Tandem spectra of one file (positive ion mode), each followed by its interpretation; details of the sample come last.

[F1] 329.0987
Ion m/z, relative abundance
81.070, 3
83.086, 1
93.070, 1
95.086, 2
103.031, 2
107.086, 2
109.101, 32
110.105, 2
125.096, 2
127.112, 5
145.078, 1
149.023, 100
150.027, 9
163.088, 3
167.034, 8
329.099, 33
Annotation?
Ion formula probably C16H18NaO6+. Another ion of the same compound would help confirm this. (p = 0.79). Eluted at 4.3 min.
Peaks: 109.101 = C8H13+; 127.112 = C8H15O+; 167.034 = C8H7O4+; 329.099 = C16H18NaO6+ precursor

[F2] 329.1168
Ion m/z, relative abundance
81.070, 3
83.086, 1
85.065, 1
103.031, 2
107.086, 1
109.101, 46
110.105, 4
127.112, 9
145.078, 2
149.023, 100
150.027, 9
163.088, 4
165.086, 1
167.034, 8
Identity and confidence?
Fragments with one fitting formula: 127.112 C8H15O+, 109.101 C8H13+. Eluted at 4.2 min.

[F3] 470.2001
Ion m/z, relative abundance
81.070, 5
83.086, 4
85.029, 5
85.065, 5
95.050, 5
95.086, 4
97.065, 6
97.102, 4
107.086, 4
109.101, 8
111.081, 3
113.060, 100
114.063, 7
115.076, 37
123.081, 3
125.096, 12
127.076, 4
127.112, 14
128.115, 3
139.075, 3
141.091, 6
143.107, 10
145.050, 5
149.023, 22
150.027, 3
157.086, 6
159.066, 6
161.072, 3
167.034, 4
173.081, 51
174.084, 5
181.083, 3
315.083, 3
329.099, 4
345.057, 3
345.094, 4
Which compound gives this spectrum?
Fragments with one fitting formula: 157.086 C8H13O3+, 143.107 C8H15O2+, 141.091 C8H13O2+, 127.112 C8H15O+, 115.076 C6H11O2+, 113.060 C6H9O2+, 109.101 C8H13+, 97.065 C6H9O+, 95.050 C6H7O+, 81.070 C6H9+. Tentative formulas, best first: C26H32NO5S+, score 0.30; C22H32NO10+, score 0.15; C20H33NNaO10+, score 0.15. Eluted at 4.2 min.

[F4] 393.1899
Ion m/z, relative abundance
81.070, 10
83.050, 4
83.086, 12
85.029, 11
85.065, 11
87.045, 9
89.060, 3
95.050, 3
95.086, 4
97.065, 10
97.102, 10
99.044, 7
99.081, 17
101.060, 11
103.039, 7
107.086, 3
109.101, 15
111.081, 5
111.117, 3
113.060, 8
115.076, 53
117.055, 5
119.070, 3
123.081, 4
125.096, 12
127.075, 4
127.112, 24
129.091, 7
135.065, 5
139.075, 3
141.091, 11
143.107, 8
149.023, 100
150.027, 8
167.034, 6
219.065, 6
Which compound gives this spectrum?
Tentative formulas, best first: C21H29O7+, score 0.74. If right, neutral C21H28O7, [M+H]+. If C21H29O7+: main product ions: 219.065 C12H11O4+, 167.034 C8H7O4+, 143.107 C8H15O2+, 141.091 C8H13O2+, 135.065 C5H11O4+, 129.091 C7H13O2+, 127.112 C8H15O+, 117.055 C5H9O3+, 115.076 C6H11O2+, 113.060 C6H9O2+, 111.081 C7H11O+, 109.101 C8H13+, 103.039 C4H7O3+, 101.060 C5H9O2+, 99.081 C6H11O+, 99.044 C5H7O2+, 97.102 C7H13+, 97.065 C6H9O+, 87.045 C4H7O2+, 85.065 C5H9O+, 85.029 C4H5O2+, 83.086 C6H11+, 81.070 C6H9+. Eluted at 4.2 min.

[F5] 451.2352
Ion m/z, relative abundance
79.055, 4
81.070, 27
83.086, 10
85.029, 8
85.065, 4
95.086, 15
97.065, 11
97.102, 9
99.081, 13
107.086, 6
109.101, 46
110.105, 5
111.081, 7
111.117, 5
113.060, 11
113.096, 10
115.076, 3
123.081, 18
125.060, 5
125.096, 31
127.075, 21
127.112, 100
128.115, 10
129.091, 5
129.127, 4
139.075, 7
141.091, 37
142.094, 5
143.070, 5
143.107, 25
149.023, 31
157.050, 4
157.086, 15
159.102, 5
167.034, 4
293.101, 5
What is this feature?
Fragments with one fitting formula: 159.102 C8H15O3+, 157.086 C8H13O3+, 143.107 C8H15O2+, 141.091 C8H13O2+, 127.112 C8H15O+, 127.075 C7H11O2+, 113.096 C7H13O+, 113.060 C6H9O2+, 111.081 C7H11O+, 109.101 C8H13+, 107.086 C8H11+, 99.081 C6H11O+, 97.102 C7H13+, 97.065 C6H9O+, 95.086 C7H11+, 85.029 C4H5O2+, 83.086 C6H11+, 81.070 C6H9+. Tentative formulas, best first: C23H36N2O5P+, score 0.20. Eluted at 4.2 min.

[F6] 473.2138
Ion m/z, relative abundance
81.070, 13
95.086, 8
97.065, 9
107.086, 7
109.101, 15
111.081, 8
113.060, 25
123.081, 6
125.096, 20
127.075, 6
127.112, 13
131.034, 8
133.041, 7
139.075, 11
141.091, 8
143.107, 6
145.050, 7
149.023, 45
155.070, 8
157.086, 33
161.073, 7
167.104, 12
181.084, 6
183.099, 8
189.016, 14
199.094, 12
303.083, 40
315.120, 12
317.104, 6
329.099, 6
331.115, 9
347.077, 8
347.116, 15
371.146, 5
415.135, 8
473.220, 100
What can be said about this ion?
Fragments with one fitting formula: 157.086 C8H13O3+, 155.070 C8H11O3+, 143.107 C8H15O2+, 127.112 C8H15O+, 127.075 C7H11O2+, 113.060 C6H9O2+, 111.081 C7H11O+, 109.101 C8H13+, 107.086 C8H11+, 97.065 C6H9O+, 95.086 C7H11+, 81.070 C6H9+. Eluted at 4.2 min.

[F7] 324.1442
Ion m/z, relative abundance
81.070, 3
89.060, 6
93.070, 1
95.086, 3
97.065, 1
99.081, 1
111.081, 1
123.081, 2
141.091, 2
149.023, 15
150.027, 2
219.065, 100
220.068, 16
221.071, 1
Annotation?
Ion formula probably C16H22NO6+. (p = 0.81). Eluted at 4.2 min.
Peaks: 89.060 = C4H9O2+; 219.065 = C12H11O4+

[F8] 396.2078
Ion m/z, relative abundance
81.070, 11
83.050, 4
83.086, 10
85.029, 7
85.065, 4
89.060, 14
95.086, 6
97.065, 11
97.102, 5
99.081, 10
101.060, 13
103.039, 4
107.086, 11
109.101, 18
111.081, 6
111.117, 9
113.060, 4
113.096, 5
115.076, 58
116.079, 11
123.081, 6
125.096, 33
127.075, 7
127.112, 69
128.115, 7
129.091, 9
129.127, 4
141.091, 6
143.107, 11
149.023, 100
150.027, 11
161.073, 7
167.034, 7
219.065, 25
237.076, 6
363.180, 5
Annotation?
Fragments with one fitting formula: 143.107 C8H15O2+, 141.091 C8H13O2+, 129.091 C7H13O2+, 127.112 C8H15O+, 127.075 C7H11O2+, 115.076 C6H11O2+, 111.117 C8H15+, 111.081 C7H11O+, 109.101 C8H13+, 107.086 C8H11+, 101.060 C5H9O2+, 99.081 C6H11O+, 97.065 C6H9O+, 95.086 C7H11+, 89.060 C4H9O2+, 85.029 C4H5O2+, 83.086 C6H11+, 81.070 C6H9+. Eluted at 4.2 min.

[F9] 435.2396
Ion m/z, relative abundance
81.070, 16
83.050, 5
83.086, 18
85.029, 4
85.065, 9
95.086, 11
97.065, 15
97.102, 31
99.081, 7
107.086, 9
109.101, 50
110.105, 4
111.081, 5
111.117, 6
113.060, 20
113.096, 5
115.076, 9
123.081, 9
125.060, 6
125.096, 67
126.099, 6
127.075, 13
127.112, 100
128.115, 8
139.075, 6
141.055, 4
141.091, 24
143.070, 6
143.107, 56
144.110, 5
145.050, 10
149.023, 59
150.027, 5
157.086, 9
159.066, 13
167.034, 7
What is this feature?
Fragments with one fitting formula: 157.086 C8H13O3+, 143.107 C8H15O2+, 143.070 C7H11O3+, 141.091 C8H13O2+, 127.112 C8H15O+, 127.075 C7H11O2+, 125.060 C7H9O2+, 115.076 C6H11O2+, 113.060 C6H9O2+, 111.117 C8H15+, 109.101 C8H13+, 107.086 C8H11+, 99.081 C6H11O+, 97.102 C7H13+, 97.065 C6H9O+, 95.086 C7H11+, 85.065 C5H9O+, 83.086 C6H11+, 83.050 C5H7O+, 81.070 C6H9+. Tentative formulas, best first: C24H35O7+, score 0.23. Eluted at 4.3 min.

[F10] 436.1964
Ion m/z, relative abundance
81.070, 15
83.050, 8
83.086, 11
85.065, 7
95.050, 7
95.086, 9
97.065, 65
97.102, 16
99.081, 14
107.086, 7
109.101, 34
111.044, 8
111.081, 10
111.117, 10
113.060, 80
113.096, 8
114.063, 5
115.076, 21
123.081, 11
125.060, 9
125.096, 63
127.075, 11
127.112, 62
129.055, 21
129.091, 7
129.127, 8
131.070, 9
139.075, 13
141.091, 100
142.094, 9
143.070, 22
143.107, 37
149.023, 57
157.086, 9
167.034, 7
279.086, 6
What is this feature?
Tentative formulas, best first: C22H30NO8+, score 0.81. If right, neutral C22H26O8, [M+NH4]+. If C22H30NO8+: fragment formulas: 279.086 C14H15O6+, 167.034 C8H7O4+, 157.086 C8H13O3+, 143.107 C8H15O2+, 143.070 C7H11O3+, 141.091 C8H13O2+, 139.075 C8H11O2+, 131.070 C6H11O3+, 129.127 C8H17O+, 129.091 C7H13O2+, 129.055 C6H9O3+, 127.112 C8H15O+, 127.075 C7H11O2+, 125.060 C7H9O2+, 115.076 C6H11O2+, 113.096 C7H13O+, 113.060 C6H9O2+, 111.117 C8H15+, 111.081 C7H11O+, 111.044 C6H7O2+, 109.101 C8H13+, 107.086 C8H11+, 99.081 C6H11O+, 97.102 C7H13+, 97.065 C6H9O+, 95.086 C7H11+, 95.050 C6H7O+, 85.065 C5H9O+, 83.086 C6H11+, 83.050 C5H7O+, 81.070 C6H9+. Eluted at 4.2 min.

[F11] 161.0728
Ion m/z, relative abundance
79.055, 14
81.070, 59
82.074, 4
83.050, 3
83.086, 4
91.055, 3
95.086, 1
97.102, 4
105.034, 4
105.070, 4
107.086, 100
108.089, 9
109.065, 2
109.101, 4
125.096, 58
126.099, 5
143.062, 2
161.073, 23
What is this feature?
C8H14ClO+; most likely C8H13ClO as [M+H]+. No structure assigned. (p = 0.86). Eluted at 4.3 min.
Peaks: 79.055 = C6H7+ (loss of C2H7ClO); 81.070 = C6H9+ (loss of C2H5ClO); 83.086 = C6H11+ (loss of C2H3ClO); 107.086 = C8H11+ (loss of H3ClO); 161.073 = C8H14ClO+ precursor

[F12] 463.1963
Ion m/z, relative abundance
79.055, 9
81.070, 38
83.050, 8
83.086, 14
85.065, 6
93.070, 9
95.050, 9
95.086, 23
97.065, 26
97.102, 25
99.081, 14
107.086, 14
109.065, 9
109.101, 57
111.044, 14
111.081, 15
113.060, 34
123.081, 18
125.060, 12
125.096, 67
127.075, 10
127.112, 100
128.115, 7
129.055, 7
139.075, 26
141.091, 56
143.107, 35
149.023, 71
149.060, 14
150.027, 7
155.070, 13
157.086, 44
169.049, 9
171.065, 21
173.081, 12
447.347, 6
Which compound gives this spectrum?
Tentative formulas, best first: C24H31O9+, score 0.82. If right, neutral C24H30O9, [M+H]+. If C24H31O9+: peaks explained: 173.081 C8H13O4+, 171.065 C8H11O4+, 169.049 C8H9O4+, 157.086 C8H13O3+, 155.070 C8H11O3+, 149.060 C9H9O2+, 143.107 C8H15O2+, 141.091 C8H13O2+, 139.075 C8H11O2+, 129.055 C6H9O3+, 127.112 C8H15O+, 127.075 C7H11O2+, 125.060 C7H9O2+, 113.060 C6H9O2+, 111.081 C7H11O+, 111.044 C6H7O2+, 109.101 C8H13+, 109.065 C7H9O+, 107.086 C8H11+, 99.081 C6H11O+, 97.102 C7H13+, 97.065 C6H9O+, 95.086 C7H11+, 95.050 C6H7O+, 93.070 C7H9+, 85.065 C5H9O+, 83.086 C6H11+, 83.050 C5H7O+, 81.070 C6H9+, 79.055 C6H7+. Eluted at 4.3 min.

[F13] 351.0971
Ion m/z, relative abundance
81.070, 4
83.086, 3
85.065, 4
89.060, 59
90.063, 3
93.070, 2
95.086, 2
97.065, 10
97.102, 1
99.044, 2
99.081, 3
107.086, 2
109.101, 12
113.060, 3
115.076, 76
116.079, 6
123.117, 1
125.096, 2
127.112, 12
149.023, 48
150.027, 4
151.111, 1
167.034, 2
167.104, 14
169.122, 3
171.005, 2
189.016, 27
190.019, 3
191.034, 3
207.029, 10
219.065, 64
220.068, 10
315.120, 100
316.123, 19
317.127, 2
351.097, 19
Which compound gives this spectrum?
Neutral losses: HCl to 315.120. Fragments with one fitting formula: 127.112 C8H15O+, 115.076 C6H11O2+, 109.101 C8H13+, 97.065 C6H9O+, 89.060 C4H9O2+. Eluted at 4.2 min.

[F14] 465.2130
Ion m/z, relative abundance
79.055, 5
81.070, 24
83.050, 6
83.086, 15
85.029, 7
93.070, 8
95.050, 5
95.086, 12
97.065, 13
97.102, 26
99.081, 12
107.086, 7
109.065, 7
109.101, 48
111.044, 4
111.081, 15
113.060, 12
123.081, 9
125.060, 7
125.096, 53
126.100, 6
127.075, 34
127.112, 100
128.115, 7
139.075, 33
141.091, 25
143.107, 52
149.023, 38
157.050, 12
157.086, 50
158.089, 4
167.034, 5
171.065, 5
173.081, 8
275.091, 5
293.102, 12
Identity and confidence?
Tentative formulas, best first: C24H33O9+, score 0.52. If right, neutral C24H32O9, [M+H]+. If C24H33O9+: fragment formulas: 293.102 C15H17O6+, 275.091 C15H15O5+, 173.081 C8H13O4+, 171.065 C8H11O4+, 167.034 C8H7O4+, 157.086 C8H13O3+, 157.050 C7H9O4+, 143.107 C8H15O2+, 141.091 C8H13O2+, 139.075 C8H11O2+, 127.112 C8H15O+, 127.075 C7H11O2+, 125.060 C7H9O2+, 113.060 C6H9O2+, 111.081 C7H11O+, 111.044 C6H7O2+, 109.101 C8H13+, 109.065 C7H9O+, 107.086 C8H11+, 99.081 C6H11O+, 97.102 C7H13+, 97.065 C6H9O+, 95.086 C7H11+, 95.050 C6H7O+, 93.070 C7H9+, 85.029 C4H5O2+, 83.086 C6H11+, 83.050 C5H7O+, 81.070 C6H9+, 79.055 C6H7+. Eluted at 4.2 min.

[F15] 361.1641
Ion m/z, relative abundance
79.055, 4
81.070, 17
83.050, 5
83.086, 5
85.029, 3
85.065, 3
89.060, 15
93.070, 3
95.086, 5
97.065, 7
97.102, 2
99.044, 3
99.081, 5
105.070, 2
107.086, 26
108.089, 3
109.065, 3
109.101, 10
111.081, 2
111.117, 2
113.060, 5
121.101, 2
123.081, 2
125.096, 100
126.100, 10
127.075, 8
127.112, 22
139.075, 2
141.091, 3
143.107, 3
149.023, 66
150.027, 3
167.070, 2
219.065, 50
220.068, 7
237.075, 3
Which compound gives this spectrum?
C20H25O6+; most likely C20H24O6 as [M+H]+. No structure assigned. (p = 0.73). Eluted at 4.2 min.
Peaks: 81.070 = C6H9+; 83.050 = C5H7O+; 83.086 = C6H11+; 89.060 = C4H9O2+; 95.086 = C7H11+; 97.065 = C6H9O+; 99.081 = C6H11O+; 107.086 = C8H11+; 109.101 = C8H13+; 113.060 = C6H9O2+; 127.075 = C7H11O2+; 127.112 = C8H15O+; 219.065 = C12H11O4+

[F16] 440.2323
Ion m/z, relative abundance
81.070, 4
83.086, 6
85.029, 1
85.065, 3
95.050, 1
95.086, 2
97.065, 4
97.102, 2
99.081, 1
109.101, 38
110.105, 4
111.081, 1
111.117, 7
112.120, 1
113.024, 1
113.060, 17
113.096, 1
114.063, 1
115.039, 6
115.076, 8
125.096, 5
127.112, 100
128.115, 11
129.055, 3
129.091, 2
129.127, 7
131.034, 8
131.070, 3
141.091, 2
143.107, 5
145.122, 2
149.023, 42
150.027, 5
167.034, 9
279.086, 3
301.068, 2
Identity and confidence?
Fragments with one fitting formula: 143.107 C8H15O2+, 129.127 C8H17O+, 127.112 C8H15O+, 115.076 C6H11O2+, 115.039 C5H7O3+, 113.060 C6H9O2+, 111.117 C8H15+, 109.101 C8H13+, 83.086 C6H11+. Tentative formulas, best first: C19H38NO8S+, score 0.11. Eluted at 4.3 min.

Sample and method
Species named by the depositors: Bike
Mass spectrometer: Q Exactive
Preparation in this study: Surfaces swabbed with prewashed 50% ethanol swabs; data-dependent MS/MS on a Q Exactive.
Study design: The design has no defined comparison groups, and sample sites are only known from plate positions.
Extract: 50% ethanol swab
Material: swab of bike, helmet or lock surface
Setting: bike and helmet surfaces
Data set: Wide MS Course Human Habitat Group 1
